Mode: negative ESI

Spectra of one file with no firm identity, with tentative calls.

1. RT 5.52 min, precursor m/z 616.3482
(88.0403 5) "C3H6NO2-"
(306.2187 4) "C17H28N3O2-"
(313.1884 7) "C14H25N4O4-"
(327.2039 8) "C15H27N4O4-"
(396.2262 3)
(455.3249 6)
(580.3721 78) "C29H50N5O7- (loss of HCl)"
(616.3489 100) "C29H51ClN5O7- precursor"
-> Best ion formula, uncertain: C29H51ClN5O7-. Confidence 0.68.

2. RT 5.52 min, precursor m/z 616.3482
(129.0671 5) "C5H9N2O2-"
(193.1345 4) "C11H17N2O-"
(228.1725 3) "C11H22N3O2-"
(267.1450 5) "C11H23O7-"
(285.1578 14) "C12H21N4O4-"
(323.2091 5) "C16H27N4O3-"
(327.2038 11) "C15H27N4O4-"
(341.2196 15) "C16H29N4O4-"
(396.2252 18) "C18H30N5O5-"
(413.2766 5) "C20H37N4O5-"
(452.2505 4) "C21H34N5O6- (loss of C8H17ClO)"
(455.3256 4)
(469.3388 4) "C24H45N4O5- (loss of C5H6ClNO2)"
(580.3719 84) "C29H50N5O7- (loss of HCl)"
(616.3489 100) "C29H51ClN5O7- precursor"
-> C29H51ClN5O7-; most likely C29H51N5O7 as [M+Cl]-. No structure assigned. Confidence 0.79.

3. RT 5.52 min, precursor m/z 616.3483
(88.0403 17) "C3H6NO2-"
(115.0877 7) "C5H11N2O-"
(154.0986 4) "C7H12N3O-"
(196.1459 6) "C10H18N3O-"
(210.1620 5) "C11H20N3O-"
(214.1566 5) "C10H20N3O2-"
(228.1723 6) "C11H22N3O2-"
(313.1882 9) "C14H25N4O4-"
(327.2040 8) "C15H27N4O4-"
(396.2257 4) "C18H30N5O5-"
(455.3241 8) "C23H43N4O5- (loss of C6H8ClNO2)"
(580.3720 100) "C29H50N5O7- (loss of HCl)"
(616.3477 8) "C29H51ClN5O7- precursor"
-> Best ion formula, uncertain: C29H51ClN5O7-. Confidence 0.68.

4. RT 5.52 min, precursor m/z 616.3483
(74.0245 8) "C2H4NO2-"
(101.0721 10) "C4H9N2O-"
(129.0671 10) "C5H9N2O2-"
(154.0987 10) "C7H12N3O-"
(193.1349 9) "C11H17N2O-"
(196.1453 9) "C10H18N3O-"
(210.1612 13) "C11H20N3O-"
(214.1564 8) "C10H20N3O2-"
(228.1718 13) "C11H22N3O2-"
(267.1824 7)
(285.1579 18)
(327.2040 13) "C15H27N4O4-"
(341.2193 14) "C16H29N4O4-"
(396.2254 20) "C18H30N5O5-"
(413.2780 8)
(455.3247 7)
(580.3720 100) "C29H50N5O7- (loss of HCl)"
(616.3506 8) "C29H51ClN5O7- precursor"
-> C29H51ClN5O7-; most likely C29H51N5O7 as [M+Cl]-. No structure assigned. Confidence 0.76.

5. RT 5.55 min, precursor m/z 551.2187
(339.0774 4) "C21H11N2O3-"
(436.1421 4) "C27H20N2O4-•"
(437.1495 3)
(551.2193 100) "C33H31N2O6- precursor"
-> Best ion formula, uncertain: C33H31N2O6-. Confidence 0.60.

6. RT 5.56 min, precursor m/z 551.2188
(339.0770 3) "C21H11N2O3-"
(436.1431 4) "C27H20N2O4-•"
(437.1505 3) "C27H21N2O4- (loss of C6H10O2)"
(551.2196 100) "C33H31N2O6- precursor"
-> Best ion formula, uncertain: C33H31N2O6-. Confidence 0.60.

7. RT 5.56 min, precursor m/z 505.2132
(349.0979 6) "C23H13N2O2- (loss of C9H16O2)"
(377.0930 19) "C24H13N2O3- (loss of C8H16O)"
(378.1001 4) "C24H14N2O3-•"
(446.1635 5) "C29H22N2O3-•"
(505.2137 100) "C32H29N2O4- precursor"
-> Best ion formula, uncertain: C32H29N2O4-. This scan alone may not settle the call. Confidence 0.80.

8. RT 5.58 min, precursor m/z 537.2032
(116.0506 55) "C8H6N-"
(420.1835 9)
(434.1629 9)
(477.2183 100)
(504.2082 7)
-> Composition C32H29N2O6-; not identified further. This scan alone may not settle the call. Confidence 0.95.

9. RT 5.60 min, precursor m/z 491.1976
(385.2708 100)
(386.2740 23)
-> Best ion formula, uncertain: C31H27N2O4-. This scan alone may not settle the call. Some main peaks are unassigned, so the spectrum may be mixed.

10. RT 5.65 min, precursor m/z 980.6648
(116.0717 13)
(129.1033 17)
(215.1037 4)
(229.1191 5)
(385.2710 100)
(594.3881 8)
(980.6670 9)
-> Fragments with one fitting formula: 129.1033 C6H13N2O-, 116.0717 C5H10NO2-. Formula: undetermined. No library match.

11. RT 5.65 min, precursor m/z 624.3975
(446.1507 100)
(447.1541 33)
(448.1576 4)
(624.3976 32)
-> Composition C31H54N5O8-; not identified further. This scan alone may not settle the call. Some main peaks are unassigned, so the spectrum may be mixed.

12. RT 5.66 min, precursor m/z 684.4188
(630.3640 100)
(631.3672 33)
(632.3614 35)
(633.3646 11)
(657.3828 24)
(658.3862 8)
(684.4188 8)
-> Best ion formula, uncertain: C33H58N5O10-. Another ion of the same compound would help confirm this.

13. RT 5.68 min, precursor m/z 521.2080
(116.0504 19) "C8H6N-"
(146.0609 2) "C9H8NO-"
(155.0374 6)
(156.0453 3) "C10H6NO-"
(180.0813 3) "C13H10N-"
(184.1132 2) "C13H14N-"
(196.1124 2) "C14H14N-"
(209.1672 2)
(212.0351 2)
(224.1070 3)
(225.0429 3) "C13H7NO3-•"
(240.0293 3)
(311.0829 5) "C20H11N2O2-"
(477.2181 2) "C31H29N2O3- (loss of CO2)"
(521.2083 100) "C32H29N2O5- precursor"
-> Best ion formula, uncertain: C32H29N2O5-. This scan alone may not settle the call. Confidence 0.79.

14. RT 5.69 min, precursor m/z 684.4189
(323.2089 7) "C16H27N4O3-"
(341.2194 34) "C16H29N4O4-"
(469.3396 15)
(594.3876 100) "C30H52N5O7- (loss of C3H6O3)"
-> Best ion formula, uncertain: C33H58N5O10-. Confidence 0.66.

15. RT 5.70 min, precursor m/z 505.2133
(338.1066 13) "C22H14N2O2-•"
(366.1013 19) "C23H14N2O3-•"
(435.1718 97) "C28H23N2O3- (loss of C4H6O)"
(505.2162 100) "C32H29N2O4- precursor"
-> C32H29N2O4-; most likely C32H30N2O4 as [M-H]-. No structure assigned. Confidence 0.75.

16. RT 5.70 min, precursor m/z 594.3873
(88.0403 3) "C3H6NO2-"
(129.0670 2) "C5H9N2O2-"
(193.1343 3) "C11H17N2O-"
(210.1607 2) "C11H20N3O-"
(228.1718 4) "C11H22N3O2-"
(267.1821 2)
(285.1930 2) "C13H25N4O3-"
(320.2342 2) "C18H30N3O2-"
(323.2088 3) "C16H27N4O3-"
(327.2034 5) "C15H27N4O4-"
(341.2193 30) "C16H29N4O4-"
(410.2403 4) "C19H32N5O5- (loss of C11H20O2)"
(466.2686 1)
(469.3396 12) "C24H45N4O5- (loss of C6H7NO2)"
(594.3876 100) "C30H52N5O7- precursor"
-> [M-H]- of C30H53N5O7; a weak lead is CCCCCCC(C)C1OC(=O)CNC(=O)C(C)NC(=O)C(CC(C)C)NC(=O)C(C(C)C)NC(=O)CNC(=O)C1C or something close to it. Class: Peptidomimetics. Confidence 0.51.
Possible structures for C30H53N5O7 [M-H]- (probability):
  emericellamide C, CCCCCCCC1OC(=O)C(C)NC(=O)C(C)NC(=O)C(CC(C)C)NC(=O)C(C(C)C)NC(=O)CNC(=O)C1C 0.30
  CCCCCCC(C)C1OC(=O)CNC(=O)C(C)NC(=O)C(CC(C)C)NC(=O)C(C(C)C)NC(=O)CNC(=O)C1C 0.07
  emericellamide D, CCCCCCC(C)C1CC(=O)NCC(=O)NC(C(C)C)C(=O)NC(CC(C)C)C(=O)NC(C)C(=O)NC(C)C(=O)O1 0.06
  CCCCCC(C)C1OC(=O)C(C)NC(=O)C(C)NC(=O)C(CC(C)C)NC(=O)C(C(C)C)NC(=O)CNC(=O)C1C (in silico) 0.03
  other 0.54

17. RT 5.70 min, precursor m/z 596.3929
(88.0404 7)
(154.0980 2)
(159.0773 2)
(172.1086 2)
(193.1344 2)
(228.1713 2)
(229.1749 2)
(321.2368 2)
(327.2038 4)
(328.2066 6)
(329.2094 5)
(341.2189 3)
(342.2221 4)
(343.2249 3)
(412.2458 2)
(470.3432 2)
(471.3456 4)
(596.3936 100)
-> Fragments with one fitting formula: 159.0773 C6H11N2O3-, 88.0404 C3H6NO2-. Formula: undetermined. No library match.

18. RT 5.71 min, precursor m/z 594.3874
(88.0403 35) "C3H6NO2-"
(210.1607 33) "C11H20N3O-"
(228.1716 28) "C11H22N3O2-"
(341.2193 100) "C16H29N4O4-"
(594.3881 76) "C30H52N5O7- precursor"
-> C30H52N5O7-; most likely C30H53N5O7 as [M-H]-. No structure assigned. Class: Peptidomimetics. This scan alone may not settle the call. Confidence 0.93.
Possible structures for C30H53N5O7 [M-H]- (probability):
  emericellamide D, CCCCCCC(C)C1CC(=O)NCC(=O)NC(C(C)C)C(=O)NC(CC(C)C)C(=O)NC(C)C(=O)NC(C)C(=O)O1 0.07
  CCCCCCCCC1CC(=O)NCC(=O)NC(C(C)C)C(=O)NC(CC(C)C)C(=O)NC(C)C(=O)NC(C)C(=O)O1 (in silico) 0.06
  emericellamide C, CCCCCCCC1OC(=O)C(C)NC(=O)C(C)NC(=O)C(CC(C)C)NC(=O)C(C(C)C)NC(=O)CNC(=O)C1C 0.05
  other 0.82

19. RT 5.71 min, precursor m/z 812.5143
(73.0406 17) "C2H5N2O-"
(96.0091 46) "C4H2NO2-"
(98.0246 22) "C4H4NO2-"
(157.1344 51) "C8H17N2O-"
(235.1813 46) "C14H23N2O-"
(252.2081 70) "C14H26N3O-"
(270.2185 68) "C14H28N3O2-"
(309.2294 81)
(327.2404 27) "C16H31N4O3-"
(396.2612 32)
(694.4874 100)
(720.4992 33)
(746.4825 18) "C38H64N7O8- (loss of CH6O3)"
(764.4930 39) "C38H66N7O9- (loss of CH4O2)"
(782.5040 64) "C38H68N7O10- (loss of CH2O)"
(794.5025 22) "C39H68N7O10- (loss of H2O)"
(812.5149 93) "C39H70N7O11- precursor"
-> Best ion formula, uncertain: C39H70N7O11-. Confidence 0.53.

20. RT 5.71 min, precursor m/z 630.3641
(323.2090 9) "C16H27N4O3-"
(341.2196 33) "C16H29N4O4-"
(410.2412 9) "C19H32N5O5-"
(469.3398 16) "C24H45N4O5- (loss of C6H8ClNO2)"
(594.3875 93) "C30H52N5O7- (loss of HCl)"
(630.3632 100) "C30H53ClN5O7- precursor"
-> C30H53ClN5O7-; most likely C30H53N5O7 as [M+Cl]-. No structure assigned. Class: Peptidomimetics. Confidence 0.78.
Possible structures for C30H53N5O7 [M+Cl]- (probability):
  emericellamide C, CCCCCCCC1OC(=O)C(C)NC(=O)C(C)NC(=O)C(CC(C)C)NC(=O)C(C(C)C)NC(=O)CNC(=O)C1C 0.10
  CCCCCCCC1OC(=O)C(CC(C)C)NC(=O)C(C(C)C)NC(=O)C(C)NC(=O)C(C)NC(=O)CNC(=O)C1C 0.09
  emericellamide D, CCCCCCC(C)C1CC(=O)NCC(=O)NC(C(C)C)C(=O)NC(CC(C)C)C(=O)NC(C)C(=O)NC(C)C(=O)O1 0.07
  CCCCC(C)C1CC(=O)NCC(=O)NC(C(C)C)C(=O)NC(CC(C)C)C(=O)NC(C)C(=O)NC(C(C)C)C(=O)O1 0.04
  other 0.70

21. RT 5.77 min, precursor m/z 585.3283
(125.0972 38) "C8H13O-"
(171.1028 18) "C9H15O3-"
(187.0977 33) "C9H15O4-"
(261.1346 7) "C12H21O6-"
(415.2342 14) "C21H35O8- (loss of C9H14O3)"
(431.2291 12) "C21H35O9- (loss of C9H14O2)"
(585.3285 100) "C30H49O11- precursor"
-> Best ion formula, uncertain: C30H49O11-.

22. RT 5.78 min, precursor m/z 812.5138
(96.0091 3) "C4H2NO2-"
(235.1817 2) "C14H23N2O-"
(270.2188 4) "C14H28N3O2-"
(279.2092 1)
(296.1986 2) "C15H26N3O3-"
(297.2187 4) "C16H29N2O3-"
(309.2299 6) "C16H29N4O2-"
(325.2264 2)
(327.2402 11) "C16H31N4O3-"
(378.2520 2) "C19H32N5O3-"
(396.2617 9) "C19H34N5O4-"
(694.4882 15)
(720.4878 3) "C33H66N7O10- (loss of C6H4O)"
(746.4851 3)
(764.4943 6) "C38H66N7O9- (loss of CH4O2)"
(782.5041 12) "C38H68N7O10- (loss of CH2O)"
(794.5037 1) "C39H68N7O10- (loss of H2O)"
(812.5151 100) "C39H70N7O11- precursor"
-> Best ion formula, uncertain: C39H70N7O11-. Confidence 0.59.

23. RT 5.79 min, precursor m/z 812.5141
(96.0090 3) "C4H2NO2-"
(142.0622 2) "C5H8N3O2-"
(235.1816 3) "C14H23N2O-"
(270.2188 6) "C14H28N3O2-"
(279.2074 3) "C16H27N2O2-"
(296.1973 3) "C15H26N3O3-"
(297.2185 5) "C16H29N2O3-"
(309.2295 8) "C16H29N4O2-"
(325.2243 2)
(327.2401 15) "C16H31N4O3-"
(378.2513 3) "C19H32N5O3-"
(396.2615 14)
(694.4886 19) "C35H64N7O7- (loss of C4H6O4)"
(720.4856 4)
(746.4828 3) "C38H64N7O8- (loss of CH6O3)"
(764.4949 7) "C38H66N7O9- (loss of CH4O2)"
(782.5056 13) "C38H68N7O10- (loss of CH2O)"
(812.5152 100) "C39H70N7O11- precursor"
-> Best ion formula, uncertain: C39H70N7O11-. Confidence 0.59.

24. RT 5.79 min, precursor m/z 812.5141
(96.0091 3) "C4H2NO2-"
(235.1814 3) "C14H23N2O-"
(270.2188 7) "C14H28N3O2-"
(279.2077 2) "C16H27N2O2-"
(296.1982 3) "C15H26N3O3-"
(297.2184 5) "C16H29N2O3-"
(309.2299 7) "C16H29N4O2-"
(325.2244 2) "C16H29N4O3-"
(327.2402 13) "C16H31N4O3-"
(378.2519 2) "C19H32N5O3-"
(396.2621 10) "C19H34N5O4-"
(694.4877 14)
(720.4962 5)
(746.4821 3) "C38H64N7O8- (loss of CH6O3)"
(764.4937 6) "C38H66N7O9- (loss of CH4O2)"
(782.5039 10) "C38H68N7O10- (loss of CH2O)"
(794.5040 5) "C39H68N7O10- (loss of H2O)"
(812.5147 100) "C39H70N7O11- precursor"
-> Best ion formula, uncertain: C39H70N7O11-. Confidence 0.59.

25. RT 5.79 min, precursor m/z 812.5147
(96.0092 5) "C4H2NO2-"
(235.1819 4) "C14H23N2O-"
(270.2189 9) "C14H28N3O2-"
(279.2082 3) "C16H27N2O2-"
(296.1979 4) "C15H26N3O3-"
(297.2189 7) "C16H29N2O3-"
(309.2299 11) "C16H29N4O2-"
(325.2247 3) "C16H29N4O3-"
(327.2406 18) "C16H31N4O3-"
(378.2522 3) "C19H32N5O3-"
(396.2622 16) "C19H34N5O4-"
(694.4886 19) "C35H64N7O7- (loss of C4H6O4)"
(720.4985 6)
(746.4846 4) "C38H64N7O8- (loss of CH6O3)"
(764.4952 8) "C38H66N7O9- (loss of CH4O2)"
(782.5057 13) "C38H68N7O10- (loss of CH2O)"
(794.5056 5) "C39H68N7O10- (loss of H2O)"
(812.5158 100) "C39H70N7O11- precursor"
-> Best ion formula, uncertain: C39H70N7O11-. Confidence 0.59.
